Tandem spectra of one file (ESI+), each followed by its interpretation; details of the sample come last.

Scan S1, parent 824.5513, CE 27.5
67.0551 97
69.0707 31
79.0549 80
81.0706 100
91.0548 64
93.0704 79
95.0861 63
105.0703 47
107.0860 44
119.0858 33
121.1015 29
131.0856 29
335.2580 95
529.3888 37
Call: Low-mass fragments fit 131.0856 C10H11+, 121.1015 C9H13+, 119.0858 C9H11+, 107.0860 C8H11+, 105.0703 C8H9+, 95.0861 C7H11+, 93.0704 C7H9+, 91.0548 C7H7+. Formula: undetermined. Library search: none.

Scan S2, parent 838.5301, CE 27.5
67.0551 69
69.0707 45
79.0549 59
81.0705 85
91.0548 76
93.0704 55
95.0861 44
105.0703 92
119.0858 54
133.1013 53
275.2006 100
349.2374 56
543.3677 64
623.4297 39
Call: Ion formula probably C45H76NO13+. (p = 0.51).
Fragment ions: 67.0551: C5H7+ | 69.0707: C5H9+ | 79.0549: C6H7+ | 81.0705: C6H9+ | 91.0548: C7H7+ | 93.0704: C7H9+ | 95.0861: C7H11+ | 105.0703: C8H9+ | 119.0858: C9H11+ | 133.1013: C10H13+ | 275.2006: C18H27O2+ | 349.2374: C21H33O4+ | 543.3677: C33H51O6+

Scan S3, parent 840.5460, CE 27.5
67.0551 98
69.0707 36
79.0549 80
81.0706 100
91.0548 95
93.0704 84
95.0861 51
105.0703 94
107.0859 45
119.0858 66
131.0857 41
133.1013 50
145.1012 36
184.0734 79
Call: Low-mass fragments fit 145.1012 C11H13+, 133.1013 C10H13+, 131.0857 C10H11+, 119.0858 C9H11+, 107.0859 C8H11+, 105.0703 C8H9+, 95.0861 C7H11+, 93.0704 C7H9+, 91.0548 C7H7+. Formula: undetermined. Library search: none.

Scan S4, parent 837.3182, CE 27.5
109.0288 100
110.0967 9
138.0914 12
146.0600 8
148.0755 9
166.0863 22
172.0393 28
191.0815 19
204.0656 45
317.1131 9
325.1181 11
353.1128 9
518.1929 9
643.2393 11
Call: Low-mass fragments fit 148.0755 C9H10NO+, 138.0914 C8H12NO+, 110.0967 C7H12N+, 109.0288 C6H5O2+. Formula: undetermined. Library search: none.

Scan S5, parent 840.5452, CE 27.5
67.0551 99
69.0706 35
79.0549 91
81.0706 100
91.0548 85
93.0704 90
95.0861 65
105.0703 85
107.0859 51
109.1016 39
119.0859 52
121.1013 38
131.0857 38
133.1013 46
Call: Low-mass fragments fit 133.1013 C10H13+, 131.0857 C10H11+, 121.1013 C9H13+, 119.0859 C9H11+, 109.1016 C8H13+, 107.0859 C8H11+, 105.0703 C8H9+, 95.0861 C7H11+, 93.0704 C7H9+, 91.0548 C7H7+. Formula: undetermined. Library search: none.

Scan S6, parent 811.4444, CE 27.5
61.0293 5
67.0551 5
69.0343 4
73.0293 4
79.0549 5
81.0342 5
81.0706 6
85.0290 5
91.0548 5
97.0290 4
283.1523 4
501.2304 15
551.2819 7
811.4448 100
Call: Ion formula probably C40H68NaO15+. (p = 0.56).
Fragment ions: 61.0293: C2H5O2+ | 67.0551: C5H7+ | 69.0343: C4H5O+ | 73.0293: C3H5O2+ | 79.0549: C6H7+ | 81.0342: C5H5O+ | 81.0706: C6H9+ | 85.0290: C4H5O2+ | 91.0548: C7H7+ | 97.0290: C5H5O2+ | 283.1523: C13H24NaO5+ | 501.2304: C22H38NaO11+ | 551.2819: C27H44NaO10+ | 811.4448: C40H68NaO15+ (precursor)

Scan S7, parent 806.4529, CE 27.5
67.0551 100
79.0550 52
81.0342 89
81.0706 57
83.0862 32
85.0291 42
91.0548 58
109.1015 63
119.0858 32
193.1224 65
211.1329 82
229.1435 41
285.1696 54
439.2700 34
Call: Ion formula probably C39H68NO16+. (p = 0.77).
Fragment ions: 67.0551: C5H7+ | 79.0550: C6H7+ | 81.0342: C5H5O+ | 81.0706: C6H9+ | 83.0862: C6H11+ | 85.0291: C4H5O2+ | 91.0548: C7H7+ | 109.1015: C8H13+ | 119.0858: C9H11+ | 193.1224: C12H17O2+ | 211.1329: C12H19O3+ | 229.1435: C12H21O4+ | 285.1696: C15H25O5+ | 439.2700: C24H39O7+

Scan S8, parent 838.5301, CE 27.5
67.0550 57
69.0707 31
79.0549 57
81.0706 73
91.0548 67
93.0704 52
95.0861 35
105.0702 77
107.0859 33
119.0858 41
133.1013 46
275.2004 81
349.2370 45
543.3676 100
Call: Ion formula probably C45H76NO13+. (p = 0.51).
Fragment ions: 67.0550: C5H7+ | 69.0707: C5H9+ | 79.0549: C6H7+ | 81.0706: C6H9+ | 91.0548: C7H7+ | 93.0704: C7H9+ | 95.0861: C7H11+ | 105.0702: C8H9+ | 107.0859: C8H11+ | 119.0858: C9H11+ | 133.1013: C10H13+ | 275.2004: C18H27O2+ | 349.2370: C21H33O4+ | 543.3676: C33H51O6+

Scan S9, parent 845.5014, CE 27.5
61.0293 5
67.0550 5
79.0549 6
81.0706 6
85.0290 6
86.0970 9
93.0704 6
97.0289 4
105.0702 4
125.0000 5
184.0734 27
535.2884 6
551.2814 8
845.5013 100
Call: Low-mass fragments fit 105.0702 C8H9+, 97.0289 C5H5O2+, 93.0704 C7H9+, 86.0970 C5H12N+, 85.0290 C4H5O2+. Formula: undetermined. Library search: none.

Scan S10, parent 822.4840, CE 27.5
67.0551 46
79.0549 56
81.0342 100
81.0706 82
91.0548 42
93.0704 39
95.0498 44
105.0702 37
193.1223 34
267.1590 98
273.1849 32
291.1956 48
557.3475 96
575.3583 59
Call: Low-mass fragments fit 105.0702 C8H9+, 95.0498 C6H7O+, 93.0704 C7H9+, 91.0548 C7H7+. Formula: undetermined. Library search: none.

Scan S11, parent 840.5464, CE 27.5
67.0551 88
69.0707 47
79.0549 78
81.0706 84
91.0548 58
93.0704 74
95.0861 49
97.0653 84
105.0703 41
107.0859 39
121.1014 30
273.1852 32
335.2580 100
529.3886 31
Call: Low-mass fragments fit 121.1014 C9H13+, 107.0859 C8H11+, 105.0703 C8H9+, 97.0653 C6H9O+, 95.0861 C7H11+, 93.0704 C7H9+, 91.0548 C7H7+. Formula: undetermined. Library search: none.

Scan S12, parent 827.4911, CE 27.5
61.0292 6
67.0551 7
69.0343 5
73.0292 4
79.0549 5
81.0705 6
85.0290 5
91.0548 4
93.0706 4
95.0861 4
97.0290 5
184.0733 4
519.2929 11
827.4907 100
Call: Low-mass fragments fit 97.0290 C5H5O2+, 95.0861 C7H11+, 93.0706 C7H9+, 91.0548 C7H7+, 85.0290 C4H5O2+, 81.0705 C6H9+. Formula: undetermined. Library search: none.

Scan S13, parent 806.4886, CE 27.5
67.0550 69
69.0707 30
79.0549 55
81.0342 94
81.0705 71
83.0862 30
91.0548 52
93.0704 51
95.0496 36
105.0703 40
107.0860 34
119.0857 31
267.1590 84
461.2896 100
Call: Low-mass fragments fit 119.0857 C9H11+, 107.0860 C8H11+, 105.0703 C8H9+, 95.0496 C6H7O+, 93.0704 C7H9+, 91.0548 C7H7+, 83.0862 C6H11+. Formula: undetermined. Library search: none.

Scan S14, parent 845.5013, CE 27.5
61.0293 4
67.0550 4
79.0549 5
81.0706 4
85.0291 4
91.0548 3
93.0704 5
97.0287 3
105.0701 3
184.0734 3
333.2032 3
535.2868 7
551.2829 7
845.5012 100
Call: Low-mass fragments fit 105.0701 C8H9+, 97.0287 C5H5O2+, 93.0704 C7H9+, 91.0548 C7H7+. Formula: undetermined. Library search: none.

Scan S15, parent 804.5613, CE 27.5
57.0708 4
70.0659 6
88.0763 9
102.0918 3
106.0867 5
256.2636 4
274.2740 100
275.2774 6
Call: Low-mass fragments fit 106.0867 C4H12NO2+, 88.0763 C4H10NO+. Formula: undetermined. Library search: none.

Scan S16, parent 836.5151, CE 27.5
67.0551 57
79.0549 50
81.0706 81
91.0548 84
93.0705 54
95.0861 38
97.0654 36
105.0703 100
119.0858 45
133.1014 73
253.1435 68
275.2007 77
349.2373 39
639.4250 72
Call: Ion C45H74NO13+, likely [M+NH4]+ of C45H70O13; structure open. (p = 0.87).
Fragment ions: 67.0551: C5H7+ | 79.0549: C6H7+ | 81.0706: C6H9+ | 91.0548: C7H7+ | 93.0705: C7H9+ | 95.0861: C7H11+ | 97.0654: C6H9O+ | 105.0703: C8H9+ | 119.0858: C9H11+ | 133.1014: C10H13+ | 253.1435: C14H21O4+ | 275.2007: C18H27O2+ | 349.2373: C21H33O4+ | 639.4250: C39H59O7+ (loss of C6H15NO6)

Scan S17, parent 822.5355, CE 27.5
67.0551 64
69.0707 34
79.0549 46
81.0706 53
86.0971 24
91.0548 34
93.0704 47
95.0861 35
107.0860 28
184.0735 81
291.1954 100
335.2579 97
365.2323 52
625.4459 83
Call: Low-mass fragments fit 107.0860 C8H11+, 95.0861 C7H11+, 93.0704 C7H9+, 91.0548 C7H7+, 86.0971 C5H12N+. Formula: undetermined. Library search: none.

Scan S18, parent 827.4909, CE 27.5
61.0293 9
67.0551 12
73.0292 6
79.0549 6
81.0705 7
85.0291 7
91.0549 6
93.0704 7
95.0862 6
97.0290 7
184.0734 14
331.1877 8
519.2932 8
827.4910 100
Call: Low-mass fragments fit 97.0290 C5H5O2+, 95.0862 C7H11+, 93.0704 C7H9+, 91.0549 C7H7+, 81.0705 C6H9+. Formula: undetermined. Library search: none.

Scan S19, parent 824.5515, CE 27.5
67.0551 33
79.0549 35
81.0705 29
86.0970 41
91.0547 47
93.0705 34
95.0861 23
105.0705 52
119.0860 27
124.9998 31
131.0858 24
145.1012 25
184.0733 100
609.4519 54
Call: Low-mass fragments fit 145.1012 C11H13+, 131.0858 C10H11+, 119.0860 C9H11+, 105.0705 C8H9+, 95.0861 C7H11+, 93.0705 C7H9+, 91.0547 C7H7+, 86.0970 C5H12N+, 81.0705 C6H9+. Formula: undetermined. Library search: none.

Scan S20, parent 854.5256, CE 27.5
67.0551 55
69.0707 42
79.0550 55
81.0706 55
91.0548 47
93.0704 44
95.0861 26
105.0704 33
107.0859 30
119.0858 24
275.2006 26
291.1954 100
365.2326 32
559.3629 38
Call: Low-mass fragments fit 119.0858 C9H11+, 107.0859 C8H11+, 105.0704 C8H9+, 95.0861 C7H11+, 93.0704 C7H9+, 91.0548 C7H7+. Formula: undetermined. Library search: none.

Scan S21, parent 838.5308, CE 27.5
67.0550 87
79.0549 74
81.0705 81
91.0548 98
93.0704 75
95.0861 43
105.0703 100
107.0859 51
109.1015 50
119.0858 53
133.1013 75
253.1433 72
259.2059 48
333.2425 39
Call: Ion formula probably C45H76NO13+. (p = 0.56).
Fragment ions: 67.0550: C5H7+ | 79.0549: C6H7+ | 81.0705: C6H9+ | 91.0548: C7H7+ | 93.0704: C7H9+ | 95.0861: C7H11+ | 105.0703: C8H9+ | 107.0859: C8H11+ | 109.1015: C8H13+ | 119.0858: C9H11+ | 133.1013: C10H13+ | 253.1433: C14H21O4+ | 259.2059: C18H27O+ | 333.2425: C21H33O3+

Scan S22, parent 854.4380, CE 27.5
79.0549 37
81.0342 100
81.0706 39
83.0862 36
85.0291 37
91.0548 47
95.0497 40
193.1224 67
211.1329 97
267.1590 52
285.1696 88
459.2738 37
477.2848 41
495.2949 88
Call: Ion formula probably C39H68NO19+. (p = 0.63).
Fragment ions: 79.0549: C6H7+ | 81.0342: C5H5O+ | 81.0706: C6H9+ | 83.0862: C6H11+ | 85.0291: C4H5O2+ | 91.0548: C7H7+ | 95.0497: C6H7O+ | 193.1224: C12H17O2+ | 211.1329: C12H19O3+ | 267.1590: C15H23O4+ | 285.1696: C15H25O5+ | 459.2738: C27H39O6+ | 477.2848: C27H41O7+ | 495.2949: C27H43O8+

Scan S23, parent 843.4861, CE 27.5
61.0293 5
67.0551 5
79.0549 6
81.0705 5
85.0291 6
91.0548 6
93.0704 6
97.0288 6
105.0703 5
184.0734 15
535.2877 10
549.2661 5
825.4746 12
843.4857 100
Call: Low-mass fragments fit 105.0703 C8H9+, 97.0288 C5H5O2+, 93.0704 C7H9+, 91.0548 C7H7+, 81.0705 C6H9+. Formula: undetermined. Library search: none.

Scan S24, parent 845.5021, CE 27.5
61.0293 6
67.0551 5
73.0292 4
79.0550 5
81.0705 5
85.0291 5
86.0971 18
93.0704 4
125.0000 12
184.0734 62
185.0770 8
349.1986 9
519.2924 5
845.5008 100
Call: Low-mass fragments fit 93.0704 C7H9+, 86.0971 C5H12N+, 85.0291 C4H5O2+. Formula: undetermined. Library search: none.

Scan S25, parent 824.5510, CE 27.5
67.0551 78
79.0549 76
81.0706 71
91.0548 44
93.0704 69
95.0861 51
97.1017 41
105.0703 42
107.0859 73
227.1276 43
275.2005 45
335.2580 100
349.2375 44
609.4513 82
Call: Low-mass fragments fit 107.0859 C8H11+, 105.0703 C8H9+, 97.1017 C7H13+, 95.0861 C7H11+, 93.0704 C7H9+, 91.0548 C7H7+. Formula: undetermined. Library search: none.

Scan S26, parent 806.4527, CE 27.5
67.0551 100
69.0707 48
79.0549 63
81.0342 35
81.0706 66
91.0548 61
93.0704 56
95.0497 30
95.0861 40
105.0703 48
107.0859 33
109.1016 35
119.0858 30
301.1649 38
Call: Ion formula probably C39H68NO16+. (p = 0.77).
Fragment ions: 67.0551: C5H7+ | 69.0707: C5H9+ | 79.0549: C6H7+ | 81.0342: C5H5O+ | 81.0706: C6H9+ | 91.0548: C7H7+ | 93.0704: C7H9+ | 95.0497: C6H7O+ | 95.0861: C7H11+ | 105.0703: C8H9+ | 107.0859: C8H11+ | 109.1016: C8H13+ | 119.0858: C9H11+ | 301.1649: C15H25O6+

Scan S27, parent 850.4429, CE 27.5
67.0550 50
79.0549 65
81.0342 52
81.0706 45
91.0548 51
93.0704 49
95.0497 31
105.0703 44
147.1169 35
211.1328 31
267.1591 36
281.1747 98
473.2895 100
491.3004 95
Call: Ion C40H68NO18+, likely [M+NH4]+ of C40H64O18; structure open. (p = 0.85).
Fragment ions: 67.0550: C5H7+ | 79.0549: C6H7+ | 81.0342: C5H5O+ | 81.0706: C6H9+ | 91.0548: C7H7+ | 93.0704: C7H9+ | 95.0497: C6H7O+ | 105.0703: C8H9+ | 147.1169: C11H15+ | 211.1328: C12H19O3+ | 267.1591: C15H23O4+ | 281.1747: C16H25O4+ | 473.2895: C28H41O6+ | 491.3004: C28H43O7+

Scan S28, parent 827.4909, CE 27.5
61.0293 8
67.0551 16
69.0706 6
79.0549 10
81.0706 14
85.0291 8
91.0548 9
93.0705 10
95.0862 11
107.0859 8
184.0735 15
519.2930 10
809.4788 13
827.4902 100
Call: Low-mass fragments fit 107.0859 C8H11+, 95.0862 C7H11+, 93.0705 C7H9+, 91.0548 C7H7+, 85.0291 C4H5O2+. Formula: undetermined. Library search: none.

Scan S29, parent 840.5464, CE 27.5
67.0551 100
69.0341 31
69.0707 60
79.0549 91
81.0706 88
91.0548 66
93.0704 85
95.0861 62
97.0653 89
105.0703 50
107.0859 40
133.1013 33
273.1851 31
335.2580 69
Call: Low-mass fragments fit 133.1013 C10H13+, 107.0859 C8H11+, 105.0703 C8H9+, 97.0653 C6H9O+, 95.0861 C7H11+, 93.0704 C7H9+, 91.0548 C7H7+, 69.0341 C4H5O+. Formula: undetermined. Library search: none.

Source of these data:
Study organism: Schisandra chinensis
Acquired on: Q Exactive
Project: Reference metabolome of Schisandra chinensis, several tissues, redundant spectra removed
